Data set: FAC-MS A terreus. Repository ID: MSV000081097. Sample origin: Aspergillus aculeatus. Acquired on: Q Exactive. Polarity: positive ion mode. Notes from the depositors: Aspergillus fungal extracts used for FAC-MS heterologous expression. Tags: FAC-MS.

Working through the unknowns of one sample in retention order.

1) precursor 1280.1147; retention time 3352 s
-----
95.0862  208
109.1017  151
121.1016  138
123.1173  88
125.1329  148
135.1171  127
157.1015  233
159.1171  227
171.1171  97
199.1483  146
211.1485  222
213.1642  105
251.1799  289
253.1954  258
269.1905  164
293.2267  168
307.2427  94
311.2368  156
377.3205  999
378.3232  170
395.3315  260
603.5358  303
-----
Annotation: Low-mass fragments fit 171.1171 C13H15+, 159.1171 C12H15+, 157.1015 C12H13+, 125.1329 C9H17+, 123.1173 C9H15+, 121.1016 C9H13+, 109.1017 C8H13+, 95.0862 C7H11+.

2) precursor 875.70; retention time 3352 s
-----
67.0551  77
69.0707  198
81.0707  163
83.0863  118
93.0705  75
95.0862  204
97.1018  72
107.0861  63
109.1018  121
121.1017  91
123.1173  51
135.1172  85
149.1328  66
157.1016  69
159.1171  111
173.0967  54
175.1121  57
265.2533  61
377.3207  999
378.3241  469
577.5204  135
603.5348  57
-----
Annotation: Low-mass fragments fit 159.1171 C12H15+, 157.1016 C12H13+, 149.1328 C11H17+, 123.1173 C9H15+, 121.1017 C9H13+, 109.1018 C8H13+, 107.0861 C8H11+, 97.1018 C7H13+, 95.0862 C7H11+, 93.0705 C7H9+, 83.0863 C6H11+, 81.0707 C6H9+, 69.0707 C5H9+, 67.0551 C5H7+.

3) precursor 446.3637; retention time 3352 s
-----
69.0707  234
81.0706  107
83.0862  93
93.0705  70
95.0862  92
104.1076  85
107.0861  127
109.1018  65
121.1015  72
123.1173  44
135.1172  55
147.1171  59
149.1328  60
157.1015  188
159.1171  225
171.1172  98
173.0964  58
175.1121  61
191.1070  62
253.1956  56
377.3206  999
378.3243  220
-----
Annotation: Low-mass fragments fit 171.1172 C13H15+, 159.1171 C12H15+, 157.1015 C12H13+, 149.1328 C11H17+, 147.1171 C11H15+, 121.1015 C9H13+, 109.1018 C8H13+, 107.0861 C8H11+, 104.1076 C5H14NO+, 95.0862 C7H11+, 93.0705 C7H9+, 83.0862 C6H11+, 81.0706 C6H9+, 69.0707 C5H9+.

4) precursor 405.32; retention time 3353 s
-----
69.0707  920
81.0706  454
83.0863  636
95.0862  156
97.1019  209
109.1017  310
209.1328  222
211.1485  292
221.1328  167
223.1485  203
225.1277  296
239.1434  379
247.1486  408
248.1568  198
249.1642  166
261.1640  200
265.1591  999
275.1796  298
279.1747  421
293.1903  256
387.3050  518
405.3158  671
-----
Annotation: Low-mass fragments fit 109.1017 C8H13+, 97.1019 C7H13+, 95.0862 C7H11+, 83.0863 C6H11+, 81.0706 C6H9+, 69.0707 C5H9+.

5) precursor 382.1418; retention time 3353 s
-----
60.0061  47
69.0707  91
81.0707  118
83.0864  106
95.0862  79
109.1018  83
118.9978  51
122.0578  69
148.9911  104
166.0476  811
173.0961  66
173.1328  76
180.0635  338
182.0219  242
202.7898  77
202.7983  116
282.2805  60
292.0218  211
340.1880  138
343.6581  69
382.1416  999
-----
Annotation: Low-mass fragments fit 109.1018 C8H13+, 95.0862 C7H11+, 83.0864 C6H11+, 81.0707 C6H9+, 69.0707 C5H9+.

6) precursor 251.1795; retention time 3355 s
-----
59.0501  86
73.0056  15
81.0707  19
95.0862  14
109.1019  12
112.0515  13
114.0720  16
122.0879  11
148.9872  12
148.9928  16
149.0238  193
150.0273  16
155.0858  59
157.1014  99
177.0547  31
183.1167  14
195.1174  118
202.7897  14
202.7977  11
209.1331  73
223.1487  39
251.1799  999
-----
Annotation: Low-mass fragments fit 157.1014 C12H13+, 155.0858 C12H11+, 109.1019 C8H13+, 95.0862 C7H11+, 81.0707 C6H9+, 59.0501 C3H7O+.

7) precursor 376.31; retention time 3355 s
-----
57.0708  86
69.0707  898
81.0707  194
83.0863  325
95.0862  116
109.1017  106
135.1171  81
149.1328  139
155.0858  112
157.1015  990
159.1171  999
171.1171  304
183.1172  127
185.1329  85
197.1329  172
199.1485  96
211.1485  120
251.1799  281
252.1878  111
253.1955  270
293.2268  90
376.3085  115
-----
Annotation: Low-mass fragments fit 171.1171 C13H15+, 159.1171 C12H15+, 157.1015 C12H13+, 155.0858 C12H11+, 149.1328 C11H17+, 109.1017 C8H13+, 95.0862 C7H11+, 83.0863 C6H11+, 81.0707 C6H9+, 69.0707 C5H9+, 57.0708 C4H9+.

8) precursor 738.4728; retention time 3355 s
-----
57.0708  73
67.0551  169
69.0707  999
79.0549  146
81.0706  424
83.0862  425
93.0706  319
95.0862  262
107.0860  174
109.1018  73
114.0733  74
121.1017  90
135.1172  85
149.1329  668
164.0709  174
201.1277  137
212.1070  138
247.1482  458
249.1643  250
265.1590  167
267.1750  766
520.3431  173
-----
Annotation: Low-mass fragments fit 149.1329 C11H17+, 121.1017 C9H13+, 109.1018 C8H13+, 107.0860 C8H11+, 95.0862 C7H11+, 93.0706 C7H9+, 83.0862 C6H11+, 81.0706 C6H9+, 79.0549 C6H7+, 69.0707 C5H9+, 67.0551 C5H7+, 57.0708 C4H9+.

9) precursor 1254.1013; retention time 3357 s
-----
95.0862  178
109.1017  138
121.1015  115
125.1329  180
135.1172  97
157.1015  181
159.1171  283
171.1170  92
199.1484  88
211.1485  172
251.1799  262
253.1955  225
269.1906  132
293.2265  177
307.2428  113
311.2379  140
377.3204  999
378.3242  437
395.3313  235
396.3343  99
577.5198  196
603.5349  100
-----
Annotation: Low-mass fragments fit 171.1170 C13H15+, 159.1171 C12H15+, 157.1015 C12H13+, 125.1329 C9H17+, 121.1015 C9H13+, 109.1017 C8H13+, 95.0862 C7H11+.

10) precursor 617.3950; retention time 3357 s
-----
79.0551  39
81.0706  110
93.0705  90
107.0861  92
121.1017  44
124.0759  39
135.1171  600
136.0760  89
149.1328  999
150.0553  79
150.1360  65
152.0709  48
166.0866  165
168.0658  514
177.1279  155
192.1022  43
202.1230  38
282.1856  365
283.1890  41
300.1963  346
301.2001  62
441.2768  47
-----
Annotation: Low-mass fragments fit 149.1328 C11H17+, 107.0861 C8H11+, 93.0705 C7H9+, 81.0706 C6H9+.

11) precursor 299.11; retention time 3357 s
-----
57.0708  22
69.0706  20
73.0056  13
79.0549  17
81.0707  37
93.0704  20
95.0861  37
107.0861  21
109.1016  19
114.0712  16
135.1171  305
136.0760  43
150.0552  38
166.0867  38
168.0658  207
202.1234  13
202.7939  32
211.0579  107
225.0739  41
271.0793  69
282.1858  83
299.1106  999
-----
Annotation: Low-mass fragments fit 109.1016 C8H13+, 107.0861 C8H11+, 95.0861 C7H11+, 93.0704 C7H9+, 81.0707 C6H9+, 79.0549 C6H7+, 69.0706 C5H9+, 57.0708 C4H9+.

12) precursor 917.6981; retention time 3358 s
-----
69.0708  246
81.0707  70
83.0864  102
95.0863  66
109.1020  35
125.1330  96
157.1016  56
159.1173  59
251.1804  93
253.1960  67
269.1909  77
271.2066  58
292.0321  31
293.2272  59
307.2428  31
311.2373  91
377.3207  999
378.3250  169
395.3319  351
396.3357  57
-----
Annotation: Low-mass fragments fit 159.1173 C12H15+, 157.1016 C12H13+, 125.1330 C9H17+, 95.0863 C7H11+, 83.0864 C6H11+, 81.0707 C6H9+, 69.0708 C5H9+.

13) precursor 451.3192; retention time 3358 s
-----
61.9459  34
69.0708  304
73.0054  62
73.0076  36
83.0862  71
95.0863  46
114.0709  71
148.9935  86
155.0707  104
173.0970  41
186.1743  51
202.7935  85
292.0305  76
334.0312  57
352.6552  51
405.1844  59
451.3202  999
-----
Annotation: Low-mass fragments fit 155.0707 C8H11O3+, 95.0863 C7H11+, 83.0862 C6H11+, 69.0708 C5H9+.

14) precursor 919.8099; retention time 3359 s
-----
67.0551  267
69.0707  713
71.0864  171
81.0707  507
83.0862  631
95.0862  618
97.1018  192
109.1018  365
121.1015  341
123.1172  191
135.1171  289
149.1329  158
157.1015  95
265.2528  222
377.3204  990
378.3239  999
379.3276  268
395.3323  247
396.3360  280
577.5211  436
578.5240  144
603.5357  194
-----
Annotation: Low-mass fragments fit 157.1015 C12H13+, 149.1329 C11H17+, 123.1172 C9H15+, 121.1015 C9H13+, 109.1018 C8H13+, 97.1018 C7H13+, 95.0862 C7H11+, 83.0862 C6H11+, 81.0707 C6H9+, 71.0864 C5H11+, 69.0707 C5H9+, 67.0551 C5H7+.

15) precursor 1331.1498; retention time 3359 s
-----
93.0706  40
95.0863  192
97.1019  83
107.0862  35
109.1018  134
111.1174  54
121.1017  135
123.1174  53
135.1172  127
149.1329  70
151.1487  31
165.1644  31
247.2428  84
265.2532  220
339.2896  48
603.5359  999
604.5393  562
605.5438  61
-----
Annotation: Low-mass fragments fit 149.1329 C11H17+, 123.1174 C9H15+, 121.1017 C9H13+, 111.1174 C8H15+, 109.1018 C8H13+, 97.1019 C7H13+, 95.0863 C7H11+.

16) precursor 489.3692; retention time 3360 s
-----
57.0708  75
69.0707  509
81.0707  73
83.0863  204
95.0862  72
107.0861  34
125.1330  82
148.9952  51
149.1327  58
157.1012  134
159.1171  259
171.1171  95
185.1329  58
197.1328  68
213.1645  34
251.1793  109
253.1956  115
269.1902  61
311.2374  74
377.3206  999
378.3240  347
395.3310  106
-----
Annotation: Low-mass fragments fit 171.1171 C13H15+, 159.1171 C12H15+, 157.1012 C12H13+, 149.1327 C11H17+, 125.1330 C9H17+, 95.0862 C7H11+, 83.0863 C6H11+, 81.0707 C6H9+, 69.0707 C5H9+, 57.0708 C4H9+.

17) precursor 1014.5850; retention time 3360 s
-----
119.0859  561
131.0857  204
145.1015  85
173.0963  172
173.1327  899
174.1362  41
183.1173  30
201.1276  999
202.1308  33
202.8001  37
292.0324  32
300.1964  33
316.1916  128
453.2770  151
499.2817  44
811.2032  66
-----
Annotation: Low-mass fragments fit 145.1015 C11H13+, 131.0857 C10H11+, 119.0859 C9H11+.

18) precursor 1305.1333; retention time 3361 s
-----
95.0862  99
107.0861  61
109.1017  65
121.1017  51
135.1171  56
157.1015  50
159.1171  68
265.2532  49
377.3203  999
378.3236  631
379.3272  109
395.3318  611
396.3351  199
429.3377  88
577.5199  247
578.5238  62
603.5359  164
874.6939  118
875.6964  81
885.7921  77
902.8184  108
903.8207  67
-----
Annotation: Low-mass fragments fit 159.1171 C12H15+, 121.1017 C9H13+, 109.1017 C8H13+, 107.0861 C8H11+, 95.0862 C7H11+.

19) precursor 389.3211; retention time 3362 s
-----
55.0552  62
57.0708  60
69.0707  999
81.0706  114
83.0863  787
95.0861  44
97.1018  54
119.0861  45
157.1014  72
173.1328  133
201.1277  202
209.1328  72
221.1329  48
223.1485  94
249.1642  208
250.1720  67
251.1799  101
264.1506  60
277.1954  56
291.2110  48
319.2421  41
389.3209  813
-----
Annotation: Low-mass fragments fit 157.1014 C12H13+, 97.1018 C7H13+, 83.0863 C6H11+, 81.0706 C6H9+, 69.0707 C5H9+, 57.0708 C4H9+, 55.0552 C4H7+.

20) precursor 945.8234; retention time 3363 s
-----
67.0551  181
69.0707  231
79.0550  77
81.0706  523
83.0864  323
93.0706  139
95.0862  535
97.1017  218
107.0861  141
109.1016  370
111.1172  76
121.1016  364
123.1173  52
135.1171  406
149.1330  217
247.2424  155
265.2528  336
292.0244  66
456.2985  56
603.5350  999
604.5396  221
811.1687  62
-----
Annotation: Low-mass fragments fit 149.1330 C11H17+, 123.1173 C9H15+, 121.1016 C9H13+, 111.1172 C8H15+, 109.1016 C8H13+, 107.0861 C8H11+, 97.1017 C7H13+, 95.0862 C7H11+, 93.0706 C7H9+, 83.0864 C6H11+, 81.0706 C6H9+, 79.0550 C6H7+, 69.0707 C5H9+, 67.0551 C5H7+.

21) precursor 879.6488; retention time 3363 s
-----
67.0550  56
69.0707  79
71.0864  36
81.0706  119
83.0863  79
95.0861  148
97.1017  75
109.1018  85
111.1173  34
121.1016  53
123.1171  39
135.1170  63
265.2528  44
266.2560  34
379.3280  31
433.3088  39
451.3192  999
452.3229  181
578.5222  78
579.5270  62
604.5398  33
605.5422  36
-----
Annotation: Low-mass fragments fit 121.1016 C9H13+, 109.1018 C8H13+, 97.1017 C7H13+, 95.0861 C7H11+, 83.0863 C6H11+, 81.0706 C6H9+, 69.0707 C5H9+, 67.0550 C5H7+.

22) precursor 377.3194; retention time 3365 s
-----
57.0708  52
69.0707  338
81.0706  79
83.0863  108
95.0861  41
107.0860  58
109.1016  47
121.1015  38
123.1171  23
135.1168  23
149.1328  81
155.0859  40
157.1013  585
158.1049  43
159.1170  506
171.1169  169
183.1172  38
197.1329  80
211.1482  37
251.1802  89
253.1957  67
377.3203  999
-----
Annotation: Low-mass fragments fit 171.1169 C13H15+, 159.1170 C12H15+, 157.1013 C12H13+, 155.0859 C12H11+, 149.1328 C11H17+, 121.1015 C9H13+, 109.1016 C8H13+, 107.0860 C8H11+, 95.0861 C7H11+, 83.0863 C6H11+, 81.0706 C6H9+, 69.0707 C5H9+, 57.0708 C4H9+.
